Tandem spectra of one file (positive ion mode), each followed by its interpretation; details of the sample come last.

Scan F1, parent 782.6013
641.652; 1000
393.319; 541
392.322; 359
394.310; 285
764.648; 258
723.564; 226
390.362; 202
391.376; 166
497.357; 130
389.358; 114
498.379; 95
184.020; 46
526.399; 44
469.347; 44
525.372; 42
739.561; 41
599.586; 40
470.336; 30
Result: Tentative composition C45H85NO7P+. A better scan would help confirm this. Observed at 59.2 min.

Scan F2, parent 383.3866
327.078; 1000
383.387; 727 C25H51O2+ (precursor)
103.075; 462 C5H11O2+
97.101; 252 C7H13+
135.117; 231 C10H15+
95.085; 229 C7H11+
149.132; 214 C11H17+
139.111; 213 C9H15O+
117.091; 205 C6H13O2+
121.101; 193 C9H13+
125.096; 183 C8H13O+
109.101; 163 C8H13+
163.148; 158 C12H19+
153.127; 144 C10H17O+
107.085; 131 C8H11+
201.184; 118 C12H25O2+
131.107; 118 C7H15O2+
97.065; 117 C6H9O+
111.117; 115 C8H15+
229.216; 115 C14H29O2+
215.200; 115 C13H27O2+
167.143; 114 C11H19O+
Result: Likely formula C25H50O2 ([M+H]+, ion C25H51O2+). Likely class: Fatty Acyls. Observed at 59.2 min.
Candidates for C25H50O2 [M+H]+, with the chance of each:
- Methyl tetracosanoate, CCCCCCCCCCCCCCCCCCCCCCCC(=O)OC, p=38%
- other, p=62%

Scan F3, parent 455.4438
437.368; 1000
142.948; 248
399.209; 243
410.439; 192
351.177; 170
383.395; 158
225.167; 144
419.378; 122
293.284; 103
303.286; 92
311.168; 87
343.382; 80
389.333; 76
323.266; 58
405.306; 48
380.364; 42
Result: Tentative composition C29H59O3+. A better scan would help confirm this. Observed at 59.2 min.

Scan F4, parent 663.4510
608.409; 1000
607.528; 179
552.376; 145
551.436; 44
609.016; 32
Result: Ion formula C42H64O4P+; adduct and structure open. A better scan would help confirm this. Observed at 59.2 min.

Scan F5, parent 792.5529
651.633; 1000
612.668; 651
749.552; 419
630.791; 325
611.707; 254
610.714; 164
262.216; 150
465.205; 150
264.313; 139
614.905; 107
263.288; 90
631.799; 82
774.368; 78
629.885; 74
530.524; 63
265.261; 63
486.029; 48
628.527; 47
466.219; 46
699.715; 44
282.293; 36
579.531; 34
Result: Ion formula C45H79NO8P+; adduct and structure open. A better scan would help confirm this. Observed at 59.1 min.

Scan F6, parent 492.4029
228.232; 1000 C14H30NO+
282.279; 348 C18H36NO+
265.252; 120 C18H33O+
247.242; 105 C18H31+
135.117; 32
97.101; 32
95.085; 30
Result: Tentative composition C30H54NO4+. A better scan would help confirm this. Observed at 59.2 min.

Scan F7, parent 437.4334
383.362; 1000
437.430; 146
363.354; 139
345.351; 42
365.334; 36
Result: Tentative composition C29H57O2+. Another ion of the same compound would help confirm this. Much of the strong signal is not assigned to this ion. Observed at 59.2 min.

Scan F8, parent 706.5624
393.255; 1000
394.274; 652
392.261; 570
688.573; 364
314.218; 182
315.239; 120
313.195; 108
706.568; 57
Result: Tentative composition C39H79NO7P+. What was isolated is the M+2 isotope of that ion. Observed at 59.4 min.

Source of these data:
Source: Mus musculus
Instrument: LTQ Orbitrap Velos
Preparation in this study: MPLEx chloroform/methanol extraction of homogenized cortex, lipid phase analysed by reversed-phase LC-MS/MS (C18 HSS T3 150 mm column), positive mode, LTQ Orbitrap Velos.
Material: brain cortex
Treatment: wild-type West Nile virus
Extract: MPLEx chloroform/methanol, lipid phase
Time: 4 days
Strain: C57BL/6J
Method: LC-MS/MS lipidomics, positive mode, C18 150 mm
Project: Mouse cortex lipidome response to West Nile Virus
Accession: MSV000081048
